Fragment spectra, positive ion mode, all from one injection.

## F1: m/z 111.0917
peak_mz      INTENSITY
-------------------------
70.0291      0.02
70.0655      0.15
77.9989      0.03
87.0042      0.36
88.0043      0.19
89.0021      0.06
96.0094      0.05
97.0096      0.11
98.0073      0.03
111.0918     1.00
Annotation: Ion formula probably C6H11N2+. This spectrum alone may not be enough to confirm it. Retention time: 340 s.

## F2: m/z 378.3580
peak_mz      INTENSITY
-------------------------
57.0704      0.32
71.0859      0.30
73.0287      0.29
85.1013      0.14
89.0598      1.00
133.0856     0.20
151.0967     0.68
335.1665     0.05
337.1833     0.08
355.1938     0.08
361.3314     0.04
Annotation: [M+NH4]+ of C21H44O4; probably 2-[2-(2-pentadecoxyethoxy)ethoxy]ethanol, CCCCCCCCCCCCCCCOCCOCCOCCO or a near isomer. Class: Organooxygen compounds. Retention time: 341 s.
Structure candidates for C21H44O4 [M+NH4]+, most likely first: 2-[2-(2-pentadecoxyethoxy)ethoxy]ethanol, CCCCCCCCCCCCCCCOCCOCCOCCO (0.70); not listed (0.30)
Annotated peaks: 57.0704 = C4H9+; 71.0859 = C5H11+; 73.0287 = C3H5O2+; 85.1013 = C6H13+; 151.0967 = C6H15O4+; 361.3314 = C21H45O4+

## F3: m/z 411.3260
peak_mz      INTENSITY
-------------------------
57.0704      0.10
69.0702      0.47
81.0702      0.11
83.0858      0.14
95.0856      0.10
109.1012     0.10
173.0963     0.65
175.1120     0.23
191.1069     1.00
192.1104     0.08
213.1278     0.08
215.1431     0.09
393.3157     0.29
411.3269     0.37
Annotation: Ion formula C28H43O2+; adduct and structure open. A better scan would help confirm this. Retention time: 341 s.
Annotated peaks: 57.0704 = C4H9+; 69.0702 = C5H9+; 81.0702 = C6H9+; 83.0858 = C6H11+; 95.0856 = C7H11+; 109.1012 = C8H13+; 173.0963 = C12H13O+; 175.1120 = C12H15O+; 191.1069 = C12H15O2+; 213.1278 = C15H17O+; 215.1431 = C15H19O+; 393.3157 = C28H41O+; 411.3269 = C28H43O2+ precursor

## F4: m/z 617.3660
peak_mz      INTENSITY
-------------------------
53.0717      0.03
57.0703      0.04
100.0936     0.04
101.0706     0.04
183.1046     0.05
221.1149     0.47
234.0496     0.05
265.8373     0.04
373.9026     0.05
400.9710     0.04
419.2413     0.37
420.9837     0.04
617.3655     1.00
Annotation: Ion formula probably C33H54NaO9+. Retention time: 342 s.
Annotated peaks: 57.0703 = C4H9+; 221.1149 = C11H18NaO3+; 234.0496 = C10H11NaO5+•; 617.3655 = C33H54NaO9+ precursor

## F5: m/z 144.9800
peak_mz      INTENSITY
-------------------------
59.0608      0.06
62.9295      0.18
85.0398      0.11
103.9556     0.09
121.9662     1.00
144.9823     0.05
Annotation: Reads as inorganic or metal-containing ion. A better scan would help confirm this. Retention time: 343 s.

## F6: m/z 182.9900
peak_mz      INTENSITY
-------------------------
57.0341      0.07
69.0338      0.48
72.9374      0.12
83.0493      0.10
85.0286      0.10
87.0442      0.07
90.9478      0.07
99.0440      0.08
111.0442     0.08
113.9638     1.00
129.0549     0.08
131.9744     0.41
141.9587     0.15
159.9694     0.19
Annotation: Reads as inorganic or metal-containing ion. A better scan would help confirm this. Retention time: 343 s.

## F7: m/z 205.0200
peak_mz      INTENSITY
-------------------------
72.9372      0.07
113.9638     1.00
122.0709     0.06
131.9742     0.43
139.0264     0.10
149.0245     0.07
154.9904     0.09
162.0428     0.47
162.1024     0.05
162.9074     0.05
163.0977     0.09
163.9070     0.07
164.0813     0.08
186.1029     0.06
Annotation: Reads as inorganic or metal-containing ion. Retention time: 344 s.

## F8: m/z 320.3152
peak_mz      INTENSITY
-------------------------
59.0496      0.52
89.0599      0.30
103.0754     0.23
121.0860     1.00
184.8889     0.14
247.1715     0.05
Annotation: [M+NH4]+ of C18H38O3; probably 1-[2-(2-methoxyethoxy)ethoxy]tridecane, CCCCCCCCCCCCCOCCOCCOC or a near isomer. Class: Organooxygen compounds. Retention time: 344 s.
Structure candidates for C18H38O3 [M+NH4]+, most likely first: 1-[2-(2-methoxyethoxy)ethoxy]tridecane, CCCCCCCCCCCCCOCCOCCOC (0.71); not listed (0.29)
Annotated peaks: 59.0496 = C3H7O+; 103.0754 = C5H11O2+; 121.0860 = C5H13O3+

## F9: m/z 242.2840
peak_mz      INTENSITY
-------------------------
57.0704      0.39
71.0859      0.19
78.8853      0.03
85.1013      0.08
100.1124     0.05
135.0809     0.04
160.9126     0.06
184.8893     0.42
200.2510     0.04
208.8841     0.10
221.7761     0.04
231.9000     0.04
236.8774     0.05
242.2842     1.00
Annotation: Ion formula C16H36N+; adduct and structure open. Class: Organonitrogen compounds. Retention time: 345 s.
Annotated peaks: 57.0704 = C4H9+; 71.0859 = C5H11+; 85.1013 = C6H13+; 100.1124 = C6H14N+; 242.2842 = C16H36N+ precursor

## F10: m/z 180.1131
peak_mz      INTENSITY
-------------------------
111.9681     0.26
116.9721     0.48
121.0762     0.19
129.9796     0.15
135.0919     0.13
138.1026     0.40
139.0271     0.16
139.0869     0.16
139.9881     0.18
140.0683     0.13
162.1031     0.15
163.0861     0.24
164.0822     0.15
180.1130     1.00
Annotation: Ion formula probably C9H14N3O+. A better scan would help confirm this. Retention time: 345 s.
Annotated peaks: 121.0762 = C7H9N2+; 135.0919 = C8H11N2+; 138.1026 = C7H12N3+; 139.0869 = C7H11N2O+; 162.1031 = C9H12N3+; 163.0861 = C9H11N2O+; 164.0822 = C8H10N3O+; 180.1130 = C9H14N3O+ precursor

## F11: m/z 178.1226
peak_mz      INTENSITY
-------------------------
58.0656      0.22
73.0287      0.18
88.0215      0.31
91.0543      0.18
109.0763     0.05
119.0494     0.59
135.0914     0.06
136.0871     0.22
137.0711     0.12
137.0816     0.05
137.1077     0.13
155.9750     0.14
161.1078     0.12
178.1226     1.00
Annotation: Ion formula C11H16NO+; adduct and structure open. Retention time: 346 s.

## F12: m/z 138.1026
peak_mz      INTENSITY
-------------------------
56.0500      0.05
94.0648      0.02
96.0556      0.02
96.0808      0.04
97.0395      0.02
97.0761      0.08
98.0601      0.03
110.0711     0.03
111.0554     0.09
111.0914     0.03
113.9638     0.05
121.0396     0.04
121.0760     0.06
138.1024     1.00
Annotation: Ion formula probably C7H12N3+. Retention time: 346 s.
Annotated peaks: 56.0500 = C3H6N+; 94.0648 = C6H8N+; 96.0556 = C4H6N3+; 96.0808 = C6H10N+; 97.0761 = C5H9N2+; 110.0711 = C5H8N3+; 111.0914 = C6H11N2+; 121.0760 = C7H9N2+; 138.1024 = C7H12N3+ precursor

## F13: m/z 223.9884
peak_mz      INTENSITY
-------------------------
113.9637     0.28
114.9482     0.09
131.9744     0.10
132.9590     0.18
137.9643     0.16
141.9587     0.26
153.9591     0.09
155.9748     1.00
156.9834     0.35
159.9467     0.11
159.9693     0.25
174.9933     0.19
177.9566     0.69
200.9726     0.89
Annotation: Reads as inorganic or metal-containing ion. Retention time: 347 s.

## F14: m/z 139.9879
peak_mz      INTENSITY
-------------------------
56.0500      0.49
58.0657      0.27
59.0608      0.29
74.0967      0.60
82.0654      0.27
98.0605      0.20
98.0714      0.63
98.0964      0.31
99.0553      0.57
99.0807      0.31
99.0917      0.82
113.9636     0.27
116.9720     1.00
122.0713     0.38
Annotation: Not annotated. Retention time: 347 s.

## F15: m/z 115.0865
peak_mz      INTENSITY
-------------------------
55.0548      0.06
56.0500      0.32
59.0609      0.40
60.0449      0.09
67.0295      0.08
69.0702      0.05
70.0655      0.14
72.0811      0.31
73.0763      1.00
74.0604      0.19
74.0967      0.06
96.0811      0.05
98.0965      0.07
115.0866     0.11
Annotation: Ion C5H11N2O+, likely [M+H]+ of C5H10N2O; structure open. Retention time: 347 s.
Structure candidates for C5H10N2O [M+H]+, most likely first: N-(1-aminopropylidene)acetamide, CCC(N)=NC(C)=O (0.06); N-ethanimidoyl-N-methylacetamide, CC(=N)N(C)C(C)=O (0.05); not listed (0.89)
Annotated peaks: 55.0548 = C4H7+; 56.0500 = C3H6N+; 59.0609 = C2H7N2+; 60.0449 = C2H6NO+; 67.0295 = C3H3N2+; 70.0655 = C4H8N+; 72.0811 = C4H10N+; 73.0763 = C3H9N2+; 74.0604 = C3H8NO+; 115.0866 = C5H11N2O+ precursor

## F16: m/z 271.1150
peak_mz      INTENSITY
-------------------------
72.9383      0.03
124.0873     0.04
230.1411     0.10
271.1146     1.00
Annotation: Reads as inorganic or metal-containing ion. A better scan would help confirm this. Retention time: 347 s.

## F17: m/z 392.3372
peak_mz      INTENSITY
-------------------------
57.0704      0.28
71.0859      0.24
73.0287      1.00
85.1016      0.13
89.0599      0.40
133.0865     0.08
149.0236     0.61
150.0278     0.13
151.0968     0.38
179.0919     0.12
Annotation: Ion C21H46NO5+, likely [M+NH4]+ of C21H42O5; structure open. Retention time: 348 s.
Structure candidates for C21H42O5 [M+NH4]+, most likely first: CCCCCCCCCCCCCCOCCOCCOCCOC=O (in silico) (0.19); not listed (0.81)
Annotated peaks: 57.0704 = C4H9+; 71.0859 = C5H11+; 73.0287 = C3H5O2+; 85.1016 = C6H13+; 151.0968 = C6H15O4+; 179.0919 = C7H15O5+

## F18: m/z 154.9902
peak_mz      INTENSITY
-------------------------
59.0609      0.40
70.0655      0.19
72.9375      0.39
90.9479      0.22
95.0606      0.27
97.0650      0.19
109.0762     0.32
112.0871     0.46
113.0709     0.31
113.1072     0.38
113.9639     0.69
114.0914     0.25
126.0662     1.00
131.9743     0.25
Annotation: Reads as iron adduct ion (FeC4H7N2O+). Retention time: 349 s.

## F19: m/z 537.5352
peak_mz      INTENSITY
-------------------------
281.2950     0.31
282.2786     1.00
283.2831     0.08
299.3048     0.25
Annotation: Tentatively N-[2-(hexadecanoylamino)ethyl]hexadecanamide, CCCCCCCCCCCCCCCC(=O)NCCNC(=O)CCCCCCCCCCCCCCC or a related isomer (C34H68N2O2, [M+H]+). Class: Fatty Acyls. Retention time: 349 s.
Structure candidates for C34H68N2O2 [M+H]+, most likely first: N-[2-(hexadecanoylamino)ethyl]hexadecanamide, CCCCCCCCCCCCCCCC(=O)NCCNC(=O)CCCCCCCCCCCCCCC (0.68); not listed (0.32)
Annotated peaks: 281.2950 = C18H37N2+; 282.2786 = C18H36NO+; 299.3048 = C18H39N2O+

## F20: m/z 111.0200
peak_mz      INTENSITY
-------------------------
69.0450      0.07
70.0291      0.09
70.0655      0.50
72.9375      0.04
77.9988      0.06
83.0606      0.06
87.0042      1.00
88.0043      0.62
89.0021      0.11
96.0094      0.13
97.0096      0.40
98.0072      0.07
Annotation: Unknown. Retention time: 349 s.

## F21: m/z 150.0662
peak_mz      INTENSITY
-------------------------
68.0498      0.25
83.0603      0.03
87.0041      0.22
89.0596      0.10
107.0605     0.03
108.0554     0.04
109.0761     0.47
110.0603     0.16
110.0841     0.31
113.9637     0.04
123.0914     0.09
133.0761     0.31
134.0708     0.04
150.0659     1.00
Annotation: Ion formula probably C7H8N3O+. Retention time: 349 s.

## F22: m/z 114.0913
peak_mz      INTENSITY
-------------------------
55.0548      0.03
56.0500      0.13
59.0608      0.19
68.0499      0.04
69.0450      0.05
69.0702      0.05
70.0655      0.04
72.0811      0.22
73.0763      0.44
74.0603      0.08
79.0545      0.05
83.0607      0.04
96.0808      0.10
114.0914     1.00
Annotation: Ion C6H12NO+, likely [M+H]+ of C6H11NO; structure open. Retention time: 349 s.

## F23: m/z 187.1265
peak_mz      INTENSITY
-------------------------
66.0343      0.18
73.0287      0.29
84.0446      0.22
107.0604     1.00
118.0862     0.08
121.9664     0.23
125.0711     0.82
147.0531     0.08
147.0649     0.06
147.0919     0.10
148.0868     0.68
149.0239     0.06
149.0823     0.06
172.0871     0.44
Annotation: No confident match or formula. Retention time: 350 s.

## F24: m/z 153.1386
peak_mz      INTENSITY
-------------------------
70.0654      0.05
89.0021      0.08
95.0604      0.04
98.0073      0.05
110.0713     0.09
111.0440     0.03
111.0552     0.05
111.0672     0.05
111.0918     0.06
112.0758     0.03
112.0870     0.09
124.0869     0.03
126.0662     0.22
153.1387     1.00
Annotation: Ion formula probably C9H17N2+. A better scan would help confirm this. Retention time: 350 s.

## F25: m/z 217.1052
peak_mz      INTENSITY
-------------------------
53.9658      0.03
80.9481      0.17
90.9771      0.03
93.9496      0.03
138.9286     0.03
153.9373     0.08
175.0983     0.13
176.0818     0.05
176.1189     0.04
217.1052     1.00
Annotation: Reads as inorganic or metal-containing ion. A better scan would help confirm this. Retention time: 351 s.

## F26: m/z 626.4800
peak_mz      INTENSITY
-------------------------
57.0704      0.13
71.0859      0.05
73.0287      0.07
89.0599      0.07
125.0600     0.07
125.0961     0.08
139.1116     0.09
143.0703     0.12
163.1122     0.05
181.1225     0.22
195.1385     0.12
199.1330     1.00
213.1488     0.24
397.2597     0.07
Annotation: Low-mass fragments fit 163.1122 C11H15O+, 125.0600 C7H9O2+, 89.0599 C4H9O2+, 73.0287 C3H5O2+, 71.0859 C5H11+, 57.0704 C4H9+. Ranked ion formulas (unconfirmed): C39H64NO5+ (score 0.28, explains 97%). Retention time: 351 s.

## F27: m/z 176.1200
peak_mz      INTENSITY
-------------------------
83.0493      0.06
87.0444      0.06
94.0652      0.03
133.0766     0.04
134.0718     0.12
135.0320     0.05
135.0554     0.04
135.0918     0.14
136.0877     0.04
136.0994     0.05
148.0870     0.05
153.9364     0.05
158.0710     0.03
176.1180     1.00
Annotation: Ion formula probably C10H14N3+. Retention time: 353 s.
Annotated peaks: 94.0652 = C6H8N+; 133.0766 = C8H9N2+; 134.0718 = C7H8N3+; 135.0918 = C8H11N2+; 136.0877 = C7H10N3+; 136.0994 = C8H12N2+•; 148.0870 = C8H10N3+; 176.1180 = C10H14N3+ precursor

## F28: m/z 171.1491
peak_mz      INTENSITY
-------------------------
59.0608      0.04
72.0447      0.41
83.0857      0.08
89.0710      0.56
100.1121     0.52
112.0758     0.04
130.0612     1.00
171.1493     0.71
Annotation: Ion C9H19N2O+, likely [M+H]+ of C9H18N2O; structure open. Retention time: 353 s.
Annotated peaks: 59.0608 = C2H7N2+; 72.0447 = C3H6NO+; 83.0857 = C6H11+; 89.0710 = C3H9N2O+; 100.1121 = C6H14N+; 112.0758 = C6H10NO+; 171.1493 = C9H19N2O+ precursor

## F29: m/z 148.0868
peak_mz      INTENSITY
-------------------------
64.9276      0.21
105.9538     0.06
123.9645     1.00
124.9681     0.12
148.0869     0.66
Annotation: Ion formula probably C8H10N3+. A better scan would help confirm this. Much of the strong signal is not assigned to this ion. Retention time: 353 s.

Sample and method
Source given for the study: environmental samples
Mass spectrometer: Q Exactive
Study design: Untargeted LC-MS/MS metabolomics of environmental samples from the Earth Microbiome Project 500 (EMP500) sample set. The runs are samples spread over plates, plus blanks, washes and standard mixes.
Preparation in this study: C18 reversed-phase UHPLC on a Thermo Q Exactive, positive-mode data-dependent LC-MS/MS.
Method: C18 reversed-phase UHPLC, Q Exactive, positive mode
Data set: EMP 500 Metabolomics
Accession: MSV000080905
